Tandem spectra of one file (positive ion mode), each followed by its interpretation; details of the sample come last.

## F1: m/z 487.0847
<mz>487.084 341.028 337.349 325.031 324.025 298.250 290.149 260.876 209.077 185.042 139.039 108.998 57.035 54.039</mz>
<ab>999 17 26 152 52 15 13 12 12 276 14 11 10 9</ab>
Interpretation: [M+Na]+ of C21H20O12; a weak lead is Hyperoside, O=c1c(OC2OC(CO)C(O)C(O)C2O)c(-c2ccc(O)c(O)c2)oc2cc(O)cc(O)c12 or something close to it. It comes off at 271 s.
Assigned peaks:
- 139.039 = C7H7O3+
- 185.042 = C6H10NaO5+
- 324.025 = C15H9NaO7+•
- 325.031 = C15H10NaO7+
- 341.028 = C15H10NaO8+
- 487.084 = precursor
Chance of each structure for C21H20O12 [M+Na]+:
- Hyperoside, O=c1c(OC2OC(CO)C(O)C(O)C2O)c(-c2ccc(O)c(O)c2)oc2cc(O)cc(O)c12: 63%
- Isoquercitroside, O=c1c(OC2OC(C(O)CO)C(O)C2O)c(-c2ccc(O)c(O)c2)oc2cc(O)cc(O)c12: 8%
- something else: 29%

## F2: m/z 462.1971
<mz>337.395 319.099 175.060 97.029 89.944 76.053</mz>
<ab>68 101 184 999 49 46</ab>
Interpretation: Ion C20H32NO11+, likely [M+NH4]+ of C20H28O11; structure open. This scan alone may not settle the call. It comes off at 270 s.
Assigned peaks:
- 97.029 = C5H5O2+
- 175.060 = C7H11O5+
Chance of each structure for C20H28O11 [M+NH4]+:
- Forsythenside L, C=CCc1ccc(OC2OC(COC3OCC(O)C(O)C3O)C(O)C(O)C2O)c(O)c1: 10%
- C=CCc1ccc(O)c(OC2OC(COC3OCC(O)C(O)C3O)C(O)C(O)C2O)c1: 10%
- something else: 80%

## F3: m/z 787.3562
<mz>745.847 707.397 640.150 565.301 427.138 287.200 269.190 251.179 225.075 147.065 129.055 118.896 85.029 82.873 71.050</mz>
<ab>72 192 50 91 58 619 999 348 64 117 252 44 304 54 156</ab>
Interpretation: Ion C38H59O15S+, likely [M+H]+ of C38H58O15S; structure open. Likely class: Steroids and steroid derivatives. It comes off at 358 s.
Assigned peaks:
- 71.050 = C4H7O+
- 85.029 = C4H5O2+
- 129.055 = C6H9O3+
- 147.065 = C6H11O4+
- 225.075 = C11H13O5+
- 251.179 = C19H23+
- 269.190 = C19H25O+
- 287.200 = C19H27O2+
- 565.301 = C30H45O10+
- 707.397 = C38H59O12+ (SO3 lost)
Chance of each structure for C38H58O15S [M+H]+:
- C=C1CCC2(OC1)OC1CC3C4CC=C5CC(O)CC(OC6OCC(OS(=O)(=O)O)C(O)C6OC6OC(C)C(O)C(O)C6O)C5(C)C4CCC3(C)C1C2C: 43%
- C=C1COC2(CC1O)OC1CC3C4CC=C5CC(O)CC(OC6OCC(S(=O)(=O)O)C(O)C6OC6OC(C)C(O)C(O)C6O)C5(C)C4CCC3(C)C1C2C: 3%
- something else: 54%

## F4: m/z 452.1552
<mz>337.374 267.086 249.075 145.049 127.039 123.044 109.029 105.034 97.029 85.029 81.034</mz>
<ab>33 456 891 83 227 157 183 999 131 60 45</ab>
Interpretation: [M+NH4]+ of C21H22O10; a weak lead is COc1cc(C(=O)O)ccc1OC1OC(COC(=O)c2ccccc2)C(O)C(O)C1O or something close to it. It comes off at 276 s.
Assigned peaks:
- 81.034 = C5H5O+
- 85.029 = C4H5O2+
- 97.029 = C5H5O2+
- 105.034 = C7H5O+
- 109.029 = C6H5O2+
- 123.044 = C7H7O2+
- 127.039 = C6H7O3+
- 145.049 = C6H9O4+
- 249.075 = C13H13O5+
- 267.086 = C13H15O6+
Chance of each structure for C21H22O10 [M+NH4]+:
- COc1cc(C(=O)O)ccc1OC1OC(COC(=O)c2ccccc2)C(O)C(O)C1O: 28%
- COc1ccc(OC2OC(COC(=O)c3ccccc3)C(O)C(O)C2O)c(C(=O)O)c1: 4%
- something else: 68%

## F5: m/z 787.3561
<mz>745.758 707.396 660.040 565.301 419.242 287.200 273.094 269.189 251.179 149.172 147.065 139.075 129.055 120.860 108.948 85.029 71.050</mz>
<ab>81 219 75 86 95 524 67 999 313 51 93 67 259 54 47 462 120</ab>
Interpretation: Ion C38H59O15S+, likely [M+H]+ of C38H58O15S; structure open. Likely class: Steroids and steroid derivatives. It comes off at 358 s.
Assigned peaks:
- 71.050 = C4H7O+
- 85.029 = C4H5O2+
- 129.055 = C6H9O3+
- 139.075 = C8H11O2+
- 147.065 = C6H11O4+
- 251.179 = C19H23+
- 269.189 = C19H25O+
- 273.094 = C16H17O2S+
- 287.200 = C19H27O2+
- 565.301 = C30H45O10+
Chance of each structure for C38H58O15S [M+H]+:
- C=C1CCC2(OC1)OC1CC3C4CC=C5CC(O)CC(OC6OCC(OS(=O)(=O)O)C(O)C6OC6OC(C)C(O)C(O)C6O)C5(C)C4CCC3(C)C1C2C: 43%
- C=C1COC2(CC1O)OC1CC3C4CC=C5CC(O)CC(OC6OCC(S(=O)(=O)O)C(O)C6OC6OC(C)C(O)C(O)C6O)C5(C)C4CCC3(C)C1C2C: 3%
- something else: 54%

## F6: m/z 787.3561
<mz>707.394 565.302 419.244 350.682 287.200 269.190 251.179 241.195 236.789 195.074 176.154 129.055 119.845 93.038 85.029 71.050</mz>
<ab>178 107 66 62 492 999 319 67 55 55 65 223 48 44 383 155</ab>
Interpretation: Ion C38H59O15S+, likely [M+H]+ of C38H58O15S; structure open. Likely class: Steroids and steroid derivatives. It comes off at 357 s.
Assigned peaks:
- 71.050 = C4H7O+
- 85.029 = C4H5O2+
- 93.038 = C3H9OS+
- 129.055 = C6H9O3+
- 241.195 = C18H25+
- 251.179 = C19H23+
- 269.190 = C19H25O+
- 287.200 = C19H27O2+
- 419.244 = C24H35O6+
Chance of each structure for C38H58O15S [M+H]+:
- C=C1CCC2(OC1)OC1CC3C4CC=C5CC(O)CC(OC6OCC(OS(=O)(=O)O)C(O)C6OC6OC(C)C(O)C(O)C6O)C5(C)C4CCC3(C)C1C2C: 43%
- C=C1COC2(CC1O)OC1CC3C4CC=C5CC(O)CC(OC6OCC(S(=O)(=O)O)C(O)C6OC6OC(C)C(O)C(O)C6O)C5(C)C4CCC3(C)C1C2C: 3%
- something else: 54%

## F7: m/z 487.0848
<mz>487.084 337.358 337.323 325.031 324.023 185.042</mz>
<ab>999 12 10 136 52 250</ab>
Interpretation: [M+Na]+ of C21H20O12; a weak lead is Hyperoside, O=c1c(OC2OC(CO)C(O)C(O)C2O)c(-c2ccc(O)c(O)c2)oc2cc(O)cc(O)c12 or something close to it. Likely class: Flavonoids. It comes off at 272 s.
Assigned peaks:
- 185.042 = C6H10NaO5+
- 324.023 = C15H9NaO7+•
- 325.031 = C15H10NaO7+
- 487.084 = precursor
Chance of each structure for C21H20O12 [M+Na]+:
- Hyperoside, O=c1c(OC2OC(CO)C(O)C(O)C2O)c(-c2ccc(O)c(O)c2)oc2cc(O)cc(O)c12: 65%
- Isoquercitroside, O=c1c(OC2OC(C(O)CO)C(O)C2O)c(-c2ccc(O)c(O)c2)oc2cc(O)cc(O)c12: 8%
- something else: 27%

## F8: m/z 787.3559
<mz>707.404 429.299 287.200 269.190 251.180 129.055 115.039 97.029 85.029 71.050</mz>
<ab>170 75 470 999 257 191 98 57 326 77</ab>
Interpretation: Ion C38H59O15S+, likely [M+H]+ of C38H58O15S; structure open. It comes off at 360 s.
Assigned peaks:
- 71.050 = C4H7O+
- 85.029 = C4H5O2+
- 97.029 = C5H5O2+
- 115.039 = C5H7O3+
- 129.055 = C6H9O3+
- 251.180 = C19H23+
- 269.190 = C19H25O+
- 287.200 = C19H27O2+
- 429.299 = C27H41O4+
- 707.404 = C38H59O12+ (SO3 lost)
Chance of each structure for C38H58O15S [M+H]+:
- C=C1CCC2(OC1)OC1CC3C4CC=C5CC(O)CC(OC6OCC(OS(=O)(=O)O)C(O)C6OC6OC(C)C(O)C(O)C6O)C5(C)C4CCC3(C)C1C2C: 43%
- C=C1COC2(CC1O)OC1CC3C4CC=C5CC(O)CC(OC6OCC(S(=O)(=O)O)C(O)C6OC6OC(C)C(O)C(O)C6O)C5(C)C4CCC3(C)C1C2C: 3%
- something else: 54%

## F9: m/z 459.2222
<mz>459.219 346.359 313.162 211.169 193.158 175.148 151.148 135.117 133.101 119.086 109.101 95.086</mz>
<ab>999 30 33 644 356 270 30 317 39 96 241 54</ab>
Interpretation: Precursor loses C12H20O10 to 135.117. Ranked ion formulas (unconfirmed): C22H35O10+ (92% of fragment height). Top candidate: [M+H]+ of C22H34O10. If C22H35O10+: main product ions: 211.169 C13H23O2+, 193.158 C13H21O+, 175.148 C13H19+, 151.148 C11H19+, 135.117 C10H15+, 133.101 C10H13+, 119.086 C9H11+, 109.101 C8H13+, 95.086 C7H11+. It comes off at 311 s.

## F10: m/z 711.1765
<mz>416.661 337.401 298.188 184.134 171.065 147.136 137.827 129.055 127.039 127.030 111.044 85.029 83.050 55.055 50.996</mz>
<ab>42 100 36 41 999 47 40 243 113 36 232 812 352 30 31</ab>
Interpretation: Tentative composition C31H35O19+. It comes off at 285 s.
Assigned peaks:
- 83.050 = C5H7O+
- 85.029 = C4H5O2+
- 111.044 = C6H7O2+
- 127.039 = C6H7O3+
- 129.055 = C6H9O3+
- 171.065 = C8H11O4+

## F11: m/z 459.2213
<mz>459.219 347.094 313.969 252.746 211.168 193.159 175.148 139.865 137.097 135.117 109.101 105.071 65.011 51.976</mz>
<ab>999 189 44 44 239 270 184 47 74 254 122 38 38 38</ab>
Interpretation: Precursor loses C12H20O10 to 135.117. Low-mass fragments fit 137.097 C9H13O+, 135.117 C10H15+, 109.101 C8H13+, 105.071 C8H9+. Ranked ion formulas (unconfirmed): C27H31N4OS+ (76% of fragment height). It comes off at 306 s.

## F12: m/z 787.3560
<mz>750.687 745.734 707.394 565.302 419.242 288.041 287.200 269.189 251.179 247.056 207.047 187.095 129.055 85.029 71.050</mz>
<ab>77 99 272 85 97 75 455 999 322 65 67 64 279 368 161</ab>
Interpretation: Ion C38H59O15S+, likely [M+H]+ of C38H58O15S; structure open. It comes off at 356 s.
Assigned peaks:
- 71.050 = C4H7O+
- 85.029 = C4H5O2+
- 129.055 = C6H9O3+
- 207.047 = C11H11O2S+
- 251.179 = C19H23+
- 269.189 = C19H25O+
- 287.200 = C19H27O2+
Chance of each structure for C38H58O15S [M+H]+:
- C=C1CCC2(OC1)OC1CC3C4CC=C5CC(O)CC(OC6OCC(OS(=O)(=O)O)C(O)C6OC6OC(C)C(O)C(O)C6O)C5(C)C4CCC3(C)C1C2C: 43%
- C=C1COC2(CC1O)OC1CC3C4CC=C5CC(O)CC(OC6OCC(S(=O)(=O)O)C(O)C6OC6OC(C)C(O)C(O)C6O)C5(C)C4CCC3(C)C1C2C: 3%
- something else: 54%

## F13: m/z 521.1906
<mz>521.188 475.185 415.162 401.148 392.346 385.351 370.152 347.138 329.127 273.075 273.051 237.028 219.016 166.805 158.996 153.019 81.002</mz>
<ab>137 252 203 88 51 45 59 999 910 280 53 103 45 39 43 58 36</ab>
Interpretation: Precursor loses CH2O2 to 475.185. Ranked ion formulas (unconfirmed): C28H29N2O8+ (83% of fragment height). It comes off at 311 s.

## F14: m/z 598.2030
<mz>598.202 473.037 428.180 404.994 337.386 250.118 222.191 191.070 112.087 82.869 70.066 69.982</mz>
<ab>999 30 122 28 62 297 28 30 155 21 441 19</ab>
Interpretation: Low-mass fragments fit 70.066 C4H8N+. Often a marker: 70.066 (proline immonium); isomers are possible. Ranked ion formulas (unconfirmed): C29H32N3O11+ (67% of fragment height). It comes off at 266 s.

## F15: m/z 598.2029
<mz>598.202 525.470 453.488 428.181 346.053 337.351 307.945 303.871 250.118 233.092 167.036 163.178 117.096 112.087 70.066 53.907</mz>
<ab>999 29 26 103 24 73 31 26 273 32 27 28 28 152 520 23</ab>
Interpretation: Low-mass fragments fit 70.066 C4H8N+. Often a marker: 70.066 (proline immonium); isomers are possible. Ranked ion formulas (unconfirmed): C29H32N3O11+ (63% of fragment height). It comes off at 267 s.

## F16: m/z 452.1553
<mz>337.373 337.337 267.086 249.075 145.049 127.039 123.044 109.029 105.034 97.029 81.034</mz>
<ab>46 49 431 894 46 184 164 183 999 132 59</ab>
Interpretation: [M+NH4]+ of C21H22O10; a weak lead is COc1cc(C(=O)O)ccc1OC1OC(COC(=O)c2ccccc2)C(O)C(O)C1O or something close to it. It comes off at 278 s.
Assigned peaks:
- 81.034 = C5H5O+
- 97.029 = C5H5O2+
- 105.034 = C7H5O+
- 109.029 = C6H5O2+
- 123.044 = C7H7O2+
- 127.039 = C6H7O3+
- 145.049 = C6H9O4+
- 249.075 = C13H13O5+
- 267.086 = C13H15O6+
Chance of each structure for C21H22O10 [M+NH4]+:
- COc1cc(C(=O)O)ccc1OC1OC(COC(=O)c2ccccc2)C(O)C(O)C1O: 28%
- COc1ccc(OC2OC(COC(=O)c3ccccc3)C(O)C(O)C2O)c(C(=O)O)c1: 4%
- something else: 68%

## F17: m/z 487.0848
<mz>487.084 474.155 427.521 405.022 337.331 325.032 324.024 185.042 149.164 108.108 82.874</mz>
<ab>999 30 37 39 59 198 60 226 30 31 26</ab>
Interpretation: [M+Na]+ of C21H20O12; a weak lead is Hyperoside, O=c1c(OC2OC(CO)C(O)C(O)C2O)c(-c2ccc(O)c(O)c2)oc2cc(O)cc(O)c12 or something close to it. It comes off at 273 s.
Assigned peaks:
- 185.042 = C6H10NaO5+
- 324.024 = C15H9NaO7+•
- 325.032 = C15H10NaO7+
- 487.084 = precursor
Chance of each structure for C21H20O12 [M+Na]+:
- Hyperoside, O=c1c(OC2OC(CO)C(O)C(O)C2O)c(-c2ccc(O)c(O)c2)oc2cc(O)cc(O)c12: 62%
- Isoquercitroside, O=c1c(OC2OC(C(O)CO)C(O)C2O)c(-c2ccc(O)c(O)c2)oc2cc(O)cc(O)c12: 8%
- something else: 30%

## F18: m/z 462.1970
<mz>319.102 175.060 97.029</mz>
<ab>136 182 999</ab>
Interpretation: Ion C20H32NO11+, likely [M+NH4]+ of C20H28O11; structure open. This scan alone may not settle the call. It comes off at 269 s.
Assigned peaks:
- 97.029 = C5H5O2+
- 175.060 = C7H11O5+
- 319.102 = C13H19O9+
Chance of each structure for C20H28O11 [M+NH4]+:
- Forsythenside L, C=CCc1ccc(OC2OC(COC3OCC(O)C(O)C3O)C(O)C(O)C2O)c(O)c1: 10%
- C=CCc1ccc(O)c(OC2OC(COC3OCC(O)C(O)C3O)C(O)C(O)C2O)c1: 10%
- something else: 80%

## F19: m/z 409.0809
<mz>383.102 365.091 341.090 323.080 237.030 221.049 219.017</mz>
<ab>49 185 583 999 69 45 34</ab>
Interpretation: Precursor loses CO2 to 365.091, C3H2O3 to 323.080. Ranked ion formulas (unconfirmed): C16H17N4O7S+ (87% of fragment height). Top candidate: [M+H]+ of C16H16N4O7S. If C16H17N4O7S+: assigned ions: 365.091 C15H17N4O5S+, 323.080 C13H15N4O4S+. It comes off at 293 s.

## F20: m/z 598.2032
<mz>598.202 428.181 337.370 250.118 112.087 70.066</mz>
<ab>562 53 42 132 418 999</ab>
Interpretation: Tentative composition C27H34NO14+. The selected precursor is its M+2 isotope peak. It comes off at 265 s.

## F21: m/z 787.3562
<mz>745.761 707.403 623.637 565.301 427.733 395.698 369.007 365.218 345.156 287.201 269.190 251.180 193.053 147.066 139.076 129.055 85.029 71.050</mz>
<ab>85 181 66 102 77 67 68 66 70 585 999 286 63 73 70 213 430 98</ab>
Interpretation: Ion C38H59O15S+, likely [M+H]+ of C38H58O15S; structure open. Likely class: Steroids and steroid derivatives. It comes off at 357 s.
Assigned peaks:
- 71.050 = C4H7O+
- 85.029 = C4H5O2+
- 129.055 = C6H9O3+
- 139.076 = C8H11O2+
- 147.066 = C6H11O4+
- 193.053 = C7H13O4S+
- 251.180 = C19H23+
- 269.190 = C19H25O+
- 287.201 = C19H27O2+
- 345.156 = C16H25O8+
- 365.218 = C17H33O8+
- 565.301 = C30H45O10+
- 707.403 = C38H59O12+ (SO3 lost)
Chance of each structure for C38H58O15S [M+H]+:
- C=C1CCC2(OC1)OC1CC3C4CC=C5CC(O)CC(OC6OCC(OS(=O)(=O)O)C(O)C6OC6OC(C)C(O)C(O)C6O)C5(C)C4CCC3(C)C1C2C: 43%
- C=C1COC2(CC1O)OC1CC3C4CC=C5CC(O)CC(OC6OCC(S(=O)(=O)O)C(O)C6OC6OC(C)C(O)C(O)C6O)C5(C)C4CCC3(C)C1C2C: 3%
- something else: 54%

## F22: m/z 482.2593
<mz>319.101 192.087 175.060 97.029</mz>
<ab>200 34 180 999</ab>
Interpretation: Ion C21H40NO11+, likely [M+NH4]+ of C21H36O11; structure open. This scan alone may not settle the call. It comes off at 342 s.
Assigned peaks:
- 97.029 = C5H5O2+
- 175.060 = C7H11O5+

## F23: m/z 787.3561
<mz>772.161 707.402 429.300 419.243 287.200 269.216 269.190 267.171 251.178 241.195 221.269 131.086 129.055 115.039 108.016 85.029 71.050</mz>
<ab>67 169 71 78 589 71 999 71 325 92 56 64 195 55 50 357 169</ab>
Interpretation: Ion C38H59O15S+, likely [M+H]+ of C38H58O15S; structure open. It comes off at 359 s.
Assigned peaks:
- 71.050 = C4H7O+
- 85.029 = C4H5O2+
- 115.039 = C5H7O3+
- 129.055 = C6H9O3+
- 131.086 = C10H11+
- 241.195 = C18H25+
- 251.178 = C19H23+
- 269.190 = C19H25O+
- 287.200 = C19H27O2+
- 419.243 = C24H35O6+
- 429.300 = C27H41O4+
- 707.402 = C38H59O12+ (SO3 lost)
Chance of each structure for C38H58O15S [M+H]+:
- C=C1CCC2(OC1)OC1CC3C4CC=C5CC(O)CC(OC6OCC(OS(=O)(=O)O)C(O)C6OC6OC(C)C(O)C(O)C6O)C5(C)C4CCC3(C)C1C2C: 43%
- C=C1COC2(CC1O)OC1CC3C4CC=C5CC(O)CC(OC6OCC(S(=O)(=O)O)C(O)C6OC6OC(C)C(O)C(O)C6O)C5(C)C4CCC3(C)C1C2C: 3%
- something else: 54%

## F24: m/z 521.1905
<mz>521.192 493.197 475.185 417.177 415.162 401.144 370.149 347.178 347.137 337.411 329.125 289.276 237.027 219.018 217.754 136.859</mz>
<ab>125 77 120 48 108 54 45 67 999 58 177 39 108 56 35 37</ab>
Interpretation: Tentative composition C26H31O11+. The selected precursor is its M+2 isotope peak. It comes off at 307 s.

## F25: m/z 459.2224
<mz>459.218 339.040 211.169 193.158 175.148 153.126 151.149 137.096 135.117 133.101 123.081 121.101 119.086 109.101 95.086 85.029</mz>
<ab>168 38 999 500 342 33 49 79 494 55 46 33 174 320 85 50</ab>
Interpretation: [M+H]+ of C22H34O10; a weak lead is CC1=CC(=O)CC(C)(C)C1CCC(C)OC1OC(COC(=O)CC(=O)O)C(O)C(O)C1O or something close to it. It comes off at 310 s.
Assigned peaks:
- 85.029 = C4H5O2+
- 95.086 = C7H11+
- 109.101 = C8H13+
- 119.086 = C9H11+
- 123.081 = C8H11O+
- 133.101 = C10H13+
- 135.117 = C10H15+
- 137.096 = C9H13O+
- 151.149 = C11H19+
- 175.148 = C13H19+
- 193.158 = C13H21O+
- 211.169 = C13H23O2+
- 459.218 = precursor
Chance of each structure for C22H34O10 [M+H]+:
- CC1=CC(=O)CC(C)(C)C1CCC(C)OC1OC(COC(=O)CC(=O)O)C(O)C(O)C1O: 69%
- something else: 31%

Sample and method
Organism: Crassula rupestris
MS platform: Orbitrap Fusion
Run details: material: flower; setting: botanical garden, adult live plants
Project: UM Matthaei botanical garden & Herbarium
Tags: Plant peptides
Accession: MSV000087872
